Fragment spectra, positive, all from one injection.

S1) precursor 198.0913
[198.0910 <1000> [C13H12NO+ precursor]  170.0958 <166> [C12H12N+ (loss of CO)]  95.0492 <135> [C6H7O+ (loss of C7H5N)]  104.0495 <108> [C7H6N+ (loss of C6H6O)]  92.0496 <97> [C6H6N+ (loss of C7H6O)]  126.9553 <41>  144.9655 <37>  116.0051 <35>  67.0548 <33> [C5H7+ (loss of C8H5NO)]  117.0028 <30>  151.9594 <24>  147.0049 <21>  90.9482 <19>  146.0069 <18>  168.0805 <17> [C12H10N+ (loss of CH2O)]  133.9490 <16>  156.9661 <15>  115.9641 <14>  81.0598 <13>  62.0707 <11>]
Assignment: Best ion formula, uncertain: C13H12NO+. This spectrum alone may not be enough to confirm it. tR 3.0 min.
Possible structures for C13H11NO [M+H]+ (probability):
  N,N-diphenylformamide, O=CN(c1ccccc1)c1ccccc1 42%
  not listed 58%

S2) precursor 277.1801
[107.0854 <1000> [C8H11+ (loss of C9H14O3)]  277.1791 <424> [C17H25O3+ precursor]  81.0702 <281> [C6H9+ (loss of C11H16O3)]  109.0646 <146> [C7H9O+ (loss of C10H16O2)]  151.1117 <145> [C10H15O+ (loss of C7H10O2)]  109.1011 <122> [C8H13+ (loss of C9H12O3)]  79.0218 <100>  123.1168 <89> [C9H15+ (loss of C8H10O3)]  133.1011 <86> [C10H13+ (loss of C7H12O3)]  127.0749 <58> [C7H11O2+ (loss of C10H14O)]  84.8726 <56>  100.0745 <54>  204.9899 <52>]
Assignment: Best ion formula, uncertain: C17H25O3+. tR 3.0 min.

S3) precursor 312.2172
[127.1116 <1000> [C8H15O+ (loss of C9H15NO3)]  155.0701 <450> [C8H11O3+ (loss of C9H19NO)]  127.0752 <381> [C7H11O2+ (loss of C10H19NO2)]  107.0855 <275> [C8H11+]  123.1167 <274> [C9H15+ (loss of C8H15NO4)]  295.1901 <198> [C17H27O4+ (loss of NH3)]  81.0702 <177> [C6H9+]  109.0649 <167> [C7H9O+]  85.0651 <130> [C5H9O+]  277.1801 <108> [C17H25O3+ (loss of H2O + NH3)]  71.0496 <76> [C4H7O+]  93.0702 <68> [C7H9+]  312.2172 <67> [C17H30NO4+ precursor]  151.1117 <65> [C10H15O+ (loss of C7H15NO3)]  133.1011 <64> [C10H13+ (loss of C7H17NO4)]  109.1012 <48> [C8H13+]  167.1064 <44> [C10H15O2+ (loss of C7H15NO2)]]
Assignment: Likely formula C17H26O4 ([M+NH4]+, ion C17H30NO4+). tR 3.0 min.

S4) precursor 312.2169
[127.1115 <1000> [C8H15O+ (loss of C9H15NO3)]  155.0702 <365> [C8H11O3+ (loss of C9H19NO)]  127.0754 <341> [C7H11O2+ (loss of C10H19NO2)]  107.0853 <251> [C8H11+]  123.1170 <168> [C9H15+ (loss of C8H15NO4)]  277.1796 <156> [C17H25O3+ (loss of H2O + NH3)]  81.0702 <141> [C6H9+]  295.1902 <134> [C17H27O4+ (loss of NH3)]  109.0646 <130> [C7H9O+]  85.0650 <113> [C5H9O+]  151.1112 <77> [C10H15O+ (loss of C7H15NO3)]  71.0497 <70> [C4H7O+]  93.0701 <58> [C7H9+]  109.1011 <54> [C8H13+]  252.9151 <50>  79.0215 <47>]
Assignment: Likely formula C17H26O4 ([M+NH4]+, ion C17H30NO4+). tR 3.1 min.

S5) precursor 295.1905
[127.1115 <1000> [C8H15O+ (loss of C9H12O3)]  155.0701 <245> [C8H11O3+ (loss of C9H16O)]  127.0750 <229> [C7H11O2+ (loss of C10H16O2)]  107.0856 <194> [C8H11+ (loss of C9H16O4)]  123.1166 <184> [C9H15+ (loss of C8H12O4)]  81.0702 <146> [C6H9+]  295.1900 <113> [C17H27O4+ precursor]  71.0495 <106> [C4H7O+]  109.0647 <106> [C7H9O+ (loss of C10H18O3)]  85.0651 <87> [C5H9O+]  93.0702 <86> [C7H9+]  109.1014 <54> [C8H13+ (loss of C9H14O4)]  121.1009 <47> [C9H13+ (loss of C8H14O4)]  277.1804 <44> [C17H25O3+ (loss of H2O)]]
Assignment: Best ion formula, uncertain: C17H27O4+. tR 3.1 min.
Possible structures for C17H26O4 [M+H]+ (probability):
  CC1C2CC(C(=O)OCC3OC(=O)CC3(C)C)C(C2)C1C 7%
  CC1C2CC(C(=O)OC(C)(C)C3CCOC3=O)C(C2)C1C 5%
  CC1C2CC(C(=O)OC(C)(C)C3COC(=O)C3)C(C2)C1C 4%
  not listed 84%

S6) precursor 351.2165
[351.2143 <1000> [C20H31O5+ precursor]  207.0992 <820>  107.0855 <209> [C8H11+]  93.0701 <158> [C7H9+]  149.0965 <156> [C10H13O+]  273.9257 <154>  119.0854 <132> [C9H11+]  81.0703 <129> [C6H9+]  79.0216 <127>  121.1009 <120> [C9H13+]  109.0646 <118> [C7H9O+]  95.0859 <104> [C7H11+]  167.1070 <101> [C10H15O2+ (loss of C10H16O3)]  291.9378 <95>  133.1008 <91> [C10H13+]  333.2067 <89> [C20H29O4+ (loss of H2O)]  263.9409 <88>  135.0799 <84> [C9H11O+]  165.0914 <80> [C10H13O2+ (loss of C10H18O3)]  131.0857 <74> [C10H11+]  246.9382 <73>  292.0207 <72>  187.9139 <68>  97.0648 <65> [C6H9O+]  255.9709 <62>  109.1012 <60> [C8H13+]  177.0882 <60>]
Assignment: Best ion formula, uncertain: C20H31O5+. A better scan would help confirm this. tR 3.2 min.

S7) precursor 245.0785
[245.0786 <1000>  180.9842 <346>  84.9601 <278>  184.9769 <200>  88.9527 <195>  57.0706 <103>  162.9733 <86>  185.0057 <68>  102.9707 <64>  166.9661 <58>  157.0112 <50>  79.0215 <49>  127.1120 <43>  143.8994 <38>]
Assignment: Ion formula C12H14NaO4+; adduct and structure open. Another ion of the same compound would help confirm this. tR 3.3 min.

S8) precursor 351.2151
[351.2134 <1000> [C20H31O5+ precursor]  149.0958 <128> [C10H13O+]  273.9264 <117>  167.1060 <93> [C10H15O2+ (loss of C10H16O3)]  93.0700 <84> [C7H9+]  291.9348 <79>  333.2051 <77> [C20H29O4+ (loss of H2O)]  109.0648 <60> [C7H9O+]  107.0856 <57> [C8H11+]  81.0702 <55> [C6H9+]  79.0219 <54>  97.0648 <49> [C6H9O+]  323.9466 <48>  121.1006 <48> [C9H13+]  343.1570 <46>]
Assignment: Best ion formula, uncertain: C20H31O5+. tR 3.3 min.

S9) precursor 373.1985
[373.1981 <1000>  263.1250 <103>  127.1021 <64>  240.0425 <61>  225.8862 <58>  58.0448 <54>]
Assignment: Best ion formula, uncertain: C20H30NaO5+. tR 3.3 min.

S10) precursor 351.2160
[351.2140 <1000> [C20H31O5+ precursor]  273.9262 <204>  107.0856 <156> [C8H11+]  149.0962 <154> [C10H13O+]  333.2054 <122> [C20H29O4+ (loss of H2O)]  93.0701 <120> [C7H9+]  291.9359 <116>  121.1009 <111> [C9H13+]  109.0650 <101> [C7H9O+]  167.1069 <94> [C10H15O2+ (loss of C10H16O3)]  119.0852 <93> [C9H11+]  92.0065 <92>  79.0216 <89>  192.8243 <85>  165.0908 <79> [C10H13O2+ (loss of C10H18O3)]  84.9599 <79>  246.9385 <72>  133.1014 <72> [C10H13+]  99.9357 <70>  184.0528 <62>  59.9356 <60>  56.8952 <52>]
Assignment: Best ion formula, uncertain: C20H31O5+. tR 3.3 min.

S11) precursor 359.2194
[359.2190 <1000> [C20H32NaO4+ precursor]  249.1453 <281> [C13H22NaO3+ (loss of C7H10O)]  207.0620 <149> [C9H12NaO4+ (loss of C11H20)]  324.0270 <22>  226.7483 <22>  93.0695 <20> [C7H9+]  337.4080 <20>]
Assignment: Best ion formula, uncertain: C20H32NaO4+. tR 3.4 min.

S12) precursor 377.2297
[377.2290 <1000> [C20H34NaO5+ precursor]  249.1456 <267> [C13H22NaO3+ (loss of C7H12O2)]  225.1091 <186> [C10H18NaO4+ (loss of C10H16O)]  209.1152 <44>  98.9418 <25>  95.9745 <22>  172.1125 <21>  195.0093 <21>  79.0217 <20>  62.0231 <19>]
Assignment: Best ion formula, uncertain: C20H34NaO5+. tR 3.6 min.

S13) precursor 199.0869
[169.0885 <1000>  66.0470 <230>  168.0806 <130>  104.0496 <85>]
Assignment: [M+H]+ of C12H10N2O; best candidate, uncertain: N-Nitrosodiphenylamine, O=NN(c1ccccc1)c1ccccc1. tR 3.7 min.

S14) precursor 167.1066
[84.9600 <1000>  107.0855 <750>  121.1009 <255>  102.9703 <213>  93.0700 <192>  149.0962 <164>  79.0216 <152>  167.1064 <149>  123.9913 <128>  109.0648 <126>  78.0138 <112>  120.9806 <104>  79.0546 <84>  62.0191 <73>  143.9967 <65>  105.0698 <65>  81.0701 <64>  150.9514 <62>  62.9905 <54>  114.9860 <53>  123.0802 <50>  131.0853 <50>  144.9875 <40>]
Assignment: Ion formula C10H15O2+; adduct and structure open. A better scan would help confirm this. Much of the strong signal is not assigned to this ion. tR 4.1 min.

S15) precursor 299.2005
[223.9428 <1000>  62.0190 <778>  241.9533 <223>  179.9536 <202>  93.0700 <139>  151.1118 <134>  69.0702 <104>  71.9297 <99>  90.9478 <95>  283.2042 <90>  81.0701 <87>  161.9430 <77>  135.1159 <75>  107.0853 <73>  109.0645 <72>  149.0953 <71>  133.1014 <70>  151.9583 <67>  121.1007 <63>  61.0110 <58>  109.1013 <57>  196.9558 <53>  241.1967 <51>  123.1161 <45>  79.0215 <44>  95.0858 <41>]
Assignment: Best ion formula, uncertain: C20H27O2+. This spectrum alone may not be enough to confirm it. Much of the strong signal is not assigned to this ion. tR 4.1 min.

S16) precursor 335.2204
[335.2188 <1000> [C20H31O4+ precursor]  93.0701 <191> [C7H9+]  317.2104 <172> [C20H29O3+ (loss of H2O)]  107.0856 <147> [C8H11+]  167.1062 <134> [C10H15O2+ (loss of C10H16O2)]  149.0963 <133> [C10H13O+ (loss of C10H18O3)]  81.0704 <109> [C6H9+]  165.0909 <105> [C10H13O2+ (loss of C10H18O2)]  135.1170 <103> [C10H15+]  193.0833 <101>  105.0699 <93> [C8H9+]  121.1012 <85> [C9H13+]  151.1119 <81> [C10H15O+ (loss of C10H16O3)]  119.0858 <80> [C9H11+]  92.0112 <78>  133.1014 <72> [C10H13+]  95.0855 <68> [C7H11+]  109.0652 <65> [C7H9O+]  197.9744 <61>  54.0310 <45>  84.9671 <41>]
Assignment: Likely formula C20H30O4 ([M+H]+, ion C20H31O4+). Class: Fatty Acyls. tR 4.1 min.

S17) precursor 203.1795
[203.1791 <1000> [C15H23+ precursor]  84.9600 <807>  180.9838 <669>  147.1166 <567> [C11H15+ (loss of C4H8)]  95.0857 <537> [C7H11+ (loss of C8H12)]  109.1012 <408> [C8H13+ (loss of C7H10)]  107.0855 <384> [C8H11+ (loss of C7H12)]  133.1009 <217> [C10H13+ (loss of C5H10)]  81.0703 <213> [C6H9+ (loss of C9H14)]  105.0698 <210> [C8H9+ (loss of C7H14)]  119.0854 <186> [C9H11+ (loss of C6H12)]  123.1166 <171> [C9H15+ (loss of C6H8)]  93.0701 <161> [C7H9+ (loss of C8H14)]  121.1011 <151> [C9H13+ (loss of C6H10)]  102.9700 <133>  198.9944 <130>  161.1329 <123> [C12H17+ (loss of C3H6)]  162.9731 <123>  175.1476 <82> [C13H19+ (loss of C2H4)]  67.0547 <73> [C5H7+ (loss of C10H16)]  120.9808 <52>  69.0702 <51> [C5H9+ (loss of C10H14)]  91.0545 <42> [C7H7+ (loss of C8H16)]  79.0547 <37> [C6H7+ (loss of C9H16)]]
Assignment: Ion formula C15H23+; adduct and structure open. tR 4.3 min.

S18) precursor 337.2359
[337.2340 <1000> [C20H33O4+ precursor]  107.0854 <193> [C8H11+]  319.2252 <165> [C20H31O3+ (loss of H2O)]  123.1169 <117> [C9H15+]  135.1167 <111> [C10H15+]  93.0699 <108> [C7H9+]  109.1007 <83> [C8H13+]  81.0701 <79> [C6H9+]  167.1060 <70> [C10H15O2+ (loss of C10H18O2)]  151.1104 <70> [C10H15O+ (loss of C10H18O3)]  121.1004 <66> [C9H13+]  213.2033 <50>]
Assignment: Best ion formula, uncertain: C20H33O4+. tR 4.3 min.

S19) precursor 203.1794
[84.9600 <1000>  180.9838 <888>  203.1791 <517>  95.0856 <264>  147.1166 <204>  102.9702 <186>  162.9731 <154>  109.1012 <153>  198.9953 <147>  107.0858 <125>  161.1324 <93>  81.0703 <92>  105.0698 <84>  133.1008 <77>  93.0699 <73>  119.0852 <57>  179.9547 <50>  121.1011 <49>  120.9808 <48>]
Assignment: Ion formula C15H23+; adduct and structure open. Much of the strong signal is not assigned to this ion. tR 4.4 min.

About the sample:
MS platform: LTQ Orbitrap
Preparation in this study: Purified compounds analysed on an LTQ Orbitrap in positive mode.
Material: purified plant natural compounds
Method: LTQ Orbitrap, positive mode
Run type: standard
Dataset: MSMS-Chooser-[PF077-STDS-01]
MassIVE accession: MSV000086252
